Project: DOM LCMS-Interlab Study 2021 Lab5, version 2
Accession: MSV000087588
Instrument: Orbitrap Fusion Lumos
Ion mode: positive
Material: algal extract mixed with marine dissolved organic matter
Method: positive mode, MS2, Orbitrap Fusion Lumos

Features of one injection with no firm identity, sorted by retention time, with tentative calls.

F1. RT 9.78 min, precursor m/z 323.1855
strong (>30%): 209.117 [C12H17O3+ (loss of C6H10O2)] 237.112 [C13H17O4+ (loss of C5H10O)]
medium (5-30%): 111.044 [C6H7O2+] 153.055 [C8H9O3+ (loss of C10H18O2)] 181.049 [C9H9O4+ (loss of C9H18O)] 191.107 [C12H15O2+ (loss of C6H12O3)] 269.138 [C14H21O5+ (loss of C4H6)] 293.175 [C17H25O4+ (loss of CH2O)]
weak (<5%): 115.039 219.102
Assignment: Tentative composition C18H27O5+.

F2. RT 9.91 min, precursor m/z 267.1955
strong (>30%): 98.984 151.111 [C10H15O+ (loss of C6H12O2)] 267.195 [C16H27O3+ precursor]
medium (5-30%): 67.054 [C5H7+] 69.070 [C5H9+ (loss of C11H18O3)] 71.085 [C5H11+ (loss of C11H16O3)] 81.070 [C6H9+ (loss of C10H18O3)] 83.085 [C6H11+ (loss of C10H16O3)] 93.070 [C7H9+ (loss of C9H18O3)] 95.085 [C7H11+ (loss of C9H16O3)] 99.080 [C6H11O+ (loss of C10H16O2)] 109.101 [C8H13+ (loss of C8H14O3)] 119.085 [C9H11+ (loss of C7H16O3)] 133.101 [C10H13+ (loss of C6H14O3)] 137.096 [C9H13O+ (loss of C7H14O2)] 207.174 [C14H23O+ (loss of C2H4O2)] 235.169 [C15H23O2+ (loss of CH4O)] 249.185 [C16H25O2+ (loss of H2O)]
Assignment: The ion is C16H27O3+.

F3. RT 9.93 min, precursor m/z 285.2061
strong (>30%): 69.070 [C5H9+] 81.070 [C6H9+] 83.085 [C6H11+] 93.070 [C7H9+ (loss of C9H20O4)] 95.085 [C7H11+ (loss of C9H18O4)] 107.085 [C8H11+ (loss of C8H18O4)] 109.101 [C8H13+ (loss of C8H16O4)] 119.085 [C9H11+ (loss of C7H18O4)] 133.101 [C10H13+ (loss of C6H16O4)] 189.163 [C14H21+ (loss of C2H8O4)] 207.174 [C14H23O+ (loss of C2H6O3)] 211.148 225.127 235.169 [C15H23O2+ (loss of CH6O2)] 271.190 [C15H27O4+ (loss of CH2)]
medium (5-30%): 121.101 [C9H13+ (loss of C7H16O4)] 147.116 [C11H15+ (loss of C5H14O4)] 225.163
Assignment: Likely formula C16H28O4 ([M+H]+, ion C16H29O4+).

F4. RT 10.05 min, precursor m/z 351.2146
strong (>30%): 351.214 [C18H32NaO5+ precursor]
medium (5-30%): 69.070 [C5H9+] 81.070 [C6H9+] 93.070 [C7H9+] 95.085 [C7H11+] 105.070 [C8H9+] 107.085 [C8H11+] 109.101 [C8H13+] 119.085 [C9H11+] 121.101 [C9H13+] 123.080 [C8H11O+] 133.101 [C10H13+] 135.116 [C10H15+] 136.052 [C8H8O2+•] 137.096 [C9H13O+] 147.116 [C11H15+] 301.216 319.226
Assignment: Likely formula C18H32O5 ([M+Na]+, ion C18H32NaO5+).

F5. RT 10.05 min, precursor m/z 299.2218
strong (>30%): 249.185 [C16H25O2+ (loss of CH6O2)]
medium (5-30%): 69.070 [C5H9+] 81.070 [C6H9+] 95.085 [C7H11+] 107.085 [C8H11+ (loss of C9H20O4)] 109.101 [C8H13+ (loss of C9H18O4)] 119.085 [C9H11+ (loss of C8H20O4)] 121.101 [C9H13+ (loss of C8H18O4)] 133.101 [C10H13+ (loss of C7H18O4)] 137.096 [C9H13O+ (loss of C8H18O3)] 147.117 [C11H15+ (loss of C6H16O4)] 151.112 [C10H15O+ (loss of C7H16O3)] 165.127 [C11H17O+ (loss of C6H14O3)] 203.179 [C15H23+ (loss of C2H8O4)] 213.164 [C16H21+ (loss of CH10O4)] 221.190 [C15H25O+ (loss of C2H6O3)] 231.174 [C16H23O+ (loss of CH8O3)] 267.195 [C16H27O3+ (loss of CH4O)]
Assignment: A weak lead: FA 16:2;O2 methyl ester, C17H30O4, [M+H]+.

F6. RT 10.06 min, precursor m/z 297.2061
strong (>30%): 223.112 237.127 265.122
medium (5-30%): 57.070 [C4H9+] 69.070 [C5H9+] 81.070 [C6H9+] 83.085 [C6H11+] 93.070 [C7H9+] 95.085 [C7H11+] 107.085 [C8H11+ (loss of C9H18O4)] 109.101 [C8H13+ (loss of C9H16O4)] 121.101 [C9H13+ (loss of C8H16O4)] 123.117 [C9H15+ (loss of C8H14O4)] 135.117 [C10H15+ (loss of C7H14O4)] 195.117 [C15H15+ (loss of C2H14O4)] 195.138 [C12H19O2+ (loss of C5H10O2)] 265.180 [C16H25O3+ (loss of CH4O)] 279.232
Assignment: The ion is C17H29O4+. A better scan would help confirm this.

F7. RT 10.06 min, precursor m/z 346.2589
strong (>30%): 223.111 251.200 [C16H27O2+ (loss of C2H9NO3)] 265.122 283.190 [C16H27O4+ (loss of C2H9NO)] 297.148
medium (5-30%): 81.070 [C6H9+] 83.085 [C6H11+] 85.065 [C5H9O+] 95.085 [C7H11+] 109.101 [C8H13+] 121.101 [C9H13+] 135.117 [C10H15+] 201.164 [C15H21+ (loss of C3H15NO5)] 219.174 [C15H23O+ (loss of C3H13NO4)] 237.185 [C15H25O2+ (loss of C3H11NO3)] 247.169 [C16H23O2+ (loss of C2H13NO3)] 265.180 [C16H25O3+ (loss of C2H11NO2)] 297.206 [C17H29O4+ (loss of CH7NO)]
Assignment: Likely formula C18H32O5 ([M+NH4]+, ion C18H36NO5+).

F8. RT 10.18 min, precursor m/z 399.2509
strong (>30%): 199.073 [C6H16O5P+] 200.076 299.161 [C12H28O6P+ (*OP(=O)(OCCOCCCC)OCCOCCCC)] 300.165
medium (5-30%): 83.085 [C6H11+] 84.089 98.984 [H4O4P+] 101.096 [C6H13O+ (*CCOCCCC)] 102.099 125.000 [C2H6O4P+] 143.010 [C2H8O5P+] 271.154
weak (<5%): 89.060 121.065 [C8H9O+] 142.123 244.102
Assignment: [M+H]+ of C18H39O7P, probably Tri(butoxyethyl)phosphate, CCCCOCCOP(=O)(OCCOCCCC)OCCOCCCC. Class: Organic phosphoric acids and derivatives.
Possible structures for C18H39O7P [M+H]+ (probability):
- Tri(butoxyethyl)phosphate, CCCCOCCOP(=O)(OCCOCCCC)OCCOCCCC: 0.87
- tris[2-(2-methylpropoxy)ethyl] phosphate, CC(C)COCCOP(=O)(OCCOCC(C)C)OCCOCC(C)C: 0.03
- other: 0.10

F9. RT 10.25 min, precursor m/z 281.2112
strong (>30%): 207.138 [C13H19O2+ (loss of C4H10O)] 249.148
medium (5-30%): 57.070 [C4H9+] 69.070 [C5H9+] 81.070 [C6H9+] 95.085 [C7H11+ (loss of C10H18O3)] 107.085 [C8H11+ (loss of C9H18O3)] 109.101 [C8H13+ (loss of C9H16O3)] 119.085 [C9H11+ (loss of C8H18O3)] 121.101 [C9H13+ (loss of C8H16O3)] 123.080 [C8H11O+ (loss of C9H18O2)] 133.101 [C10H13+ (loss of C7H16O3)] 147.117 [C11H15+ (loss of C6H14O3)] 165.091 [C10H13O2+ (loss of C7H16O)] 165.127 [C11H17O+ (loss of C6H12O2)] 249.185 [C16H25O2+ (loss of CH4O)] 263.200 [C17H27O2+ (loss of H2O)] 281.211 [C17H29O3+ precursor]
Assignment: The ion is C17H29O3+.

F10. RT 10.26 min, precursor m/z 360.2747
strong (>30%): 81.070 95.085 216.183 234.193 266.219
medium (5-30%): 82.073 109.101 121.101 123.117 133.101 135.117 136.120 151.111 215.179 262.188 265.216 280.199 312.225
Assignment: Likely formula C19H34O5 ([M+NH4]+, ion C19H38NO5+). Much of the strong signal is not assigned to this ion.

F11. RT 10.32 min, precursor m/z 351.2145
strong (>30%): 287.164 319.190 351.214 [C18H32NaO5+ precursor]
medium (5-30%): 69.070 [C5H9+] 81.070 [C6H9+] 93.070 [C7H9+] 95.085 [C7H11+] 107.085 [C8H11+] 109.064 [C7H9O+] 119.085 [C9H11+] 121.101 [C9H13+] 133.101 [C10H13+] 135.117 [C10H15+] 163.075 [C10H11O2+ (loss of C8H21NaO3)] 177.091 [C11H13O2+ (loss of C7H19NaO3)] 259.169 [C17H23O2+ (loss of CH9NaO3)] 319.226 333.242
Assignment: Likely formula C18H32O5 ([M+Na]+, ion C18H32NaO5+). This ion alone may not settle the call.

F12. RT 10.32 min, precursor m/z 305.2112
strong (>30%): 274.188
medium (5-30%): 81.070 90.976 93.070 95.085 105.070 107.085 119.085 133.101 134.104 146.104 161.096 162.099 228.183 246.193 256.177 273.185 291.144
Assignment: The ion is C19H29O3+. A better scan would help confirm this. Much of the strong signal is not assigned to this ion.

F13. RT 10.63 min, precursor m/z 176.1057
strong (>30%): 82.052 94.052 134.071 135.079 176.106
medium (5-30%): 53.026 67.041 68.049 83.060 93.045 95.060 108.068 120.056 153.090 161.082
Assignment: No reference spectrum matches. No formula scored well. By mass alone: 161.082 C8H9N4+, 134.071 C7H8N3+, 120.056 C6H6N3+, 68.049 C4H6N+.

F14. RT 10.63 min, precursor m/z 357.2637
strong (>30%): 67.054 [C5H7+] 69.070 [C5H9+] 81.070 [C6H9+] 93.070 [C7H9+] 95.085 [C7H11+] 105.070 [C8H9+] 107.085 [C8H11+] 109.101 [C8H13+] 119.085 [C9H11+] 121.101 [C9H13+] 133.101 [C10H13+] 135.117 [C10H15+] 141.127 [C9H17O+] 159.117 [C12H15+ (loss of C8H22O5)] 229.195 [C17H25+ (loss of C3H12O5)] 247.206 [C17H27O+ (loss of C3H10O4)] 279.232 [C18H31O2+ (loss of C2H6O3)] 339.232
Assignment: Likely formula C20H36O5 ([M+H]+, ion C20H37O5+).

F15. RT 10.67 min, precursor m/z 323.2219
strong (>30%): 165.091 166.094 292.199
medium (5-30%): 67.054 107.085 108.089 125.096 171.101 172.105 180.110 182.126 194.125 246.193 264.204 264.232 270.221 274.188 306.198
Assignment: The ion is C19H31O4+. A better scan would help confirm this. Much of the strong signal is not assigned to this ion.

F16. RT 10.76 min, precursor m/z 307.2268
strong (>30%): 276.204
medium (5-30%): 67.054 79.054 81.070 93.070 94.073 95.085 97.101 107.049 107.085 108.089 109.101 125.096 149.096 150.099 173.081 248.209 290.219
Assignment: The ion is C19H31O3+. Much of the strong signal is not assigned to this ion.

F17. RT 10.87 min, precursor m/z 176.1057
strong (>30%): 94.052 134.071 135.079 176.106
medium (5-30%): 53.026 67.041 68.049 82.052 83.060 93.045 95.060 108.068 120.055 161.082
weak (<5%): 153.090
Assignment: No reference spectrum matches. No formula scored well. By mass alone: 161.082 C8H9N4+, 134.071 C7H8N3+, 120.055 C6H6N3+, 68.049 C4H6N+.

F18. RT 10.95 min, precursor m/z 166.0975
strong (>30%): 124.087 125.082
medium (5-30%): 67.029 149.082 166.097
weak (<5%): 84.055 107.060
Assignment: Tentative composition C8H12N3O+. A better scan would help confirm this.

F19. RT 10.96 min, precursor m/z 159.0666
strong (>30%): 66.034 [C4H4N+ (loss of C4H3N3)] 159.067 [C8H7N4+ precursor]
medium (5-30%): 56.049 67.029 [C3H3N2+ (loss of C5H4N2)] 77.013 [C4HN2+ (loss of C4H6N2)] 91.054 117.070 118.040 [C6H4N3+ (loss of C2H3N)] 131.085 132.056 [C7H6N3+ (loss of HCN)] 136.051 144.093
weak (<5%): 91.029 105.070 109.039 129.070
Assignment: Likely formula C8H6N4 ([M+H]+, ion C8H7N4+).

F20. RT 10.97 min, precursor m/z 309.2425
strong (>30%): 278.219
medium (5-30%): 67.054 [C5H7+] 69.070 [C5H9+] 79.054 [C6H7+] 81.033 [C5H5O+] 81.070 [C6H9+] 93.070 [C7H9+] 94.073 95.049 [C6H7O+] 95.085 [C7H11+] 107.085 [C8H11+] 108.089 109.101 [C8H13+] 125.096 [C8H13O+ (loss of C11H20O2)] 133.101 [C10H13+ (loss of C9H20O3)] 151.112 [C10H15O+ (loss of C9H18O2)] 152.115 242.198
Assignment: The ion is C19H33O3+.

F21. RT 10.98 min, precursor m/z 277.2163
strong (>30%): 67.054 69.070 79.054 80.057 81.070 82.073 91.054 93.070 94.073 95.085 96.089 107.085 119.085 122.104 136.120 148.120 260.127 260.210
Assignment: The ion is C18H29O2+. May be an in-source fragment. Much of the strong signal is not assigned to this ion.

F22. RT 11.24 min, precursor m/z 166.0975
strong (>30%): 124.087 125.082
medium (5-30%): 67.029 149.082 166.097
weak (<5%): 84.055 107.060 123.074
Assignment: Tentative composition C8H12N3O+. The call may need more than this one scan. Much of the strong signal is not assigned to this ion.

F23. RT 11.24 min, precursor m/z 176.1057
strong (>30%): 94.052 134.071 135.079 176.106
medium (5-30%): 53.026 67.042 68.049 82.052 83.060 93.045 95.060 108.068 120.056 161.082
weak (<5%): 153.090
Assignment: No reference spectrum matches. No formula scored well. By mass alone: 161.082 C8H9N4+, 134.071 C7H8N3+, 120.056 C6H6N3+, 68.049 C4H6N+.

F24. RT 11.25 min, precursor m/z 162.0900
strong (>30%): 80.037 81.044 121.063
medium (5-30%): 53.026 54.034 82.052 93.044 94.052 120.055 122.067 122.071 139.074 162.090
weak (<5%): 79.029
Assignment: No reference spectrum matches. No formula scored well. By mass alone: 122.071 C6H8N3+, 120.055 C6H6N3+, 93.044 C5H5N2+, 54.034 C3H4N+.

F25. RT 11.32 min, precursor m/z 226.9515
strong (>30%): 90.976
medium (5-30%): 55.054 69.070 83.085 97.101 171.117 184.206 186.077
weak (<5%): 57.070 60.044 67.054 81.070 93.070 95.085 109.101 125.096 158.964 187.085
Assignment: Likely inorganic or metal-containing ion. A better scan would help confirm this.
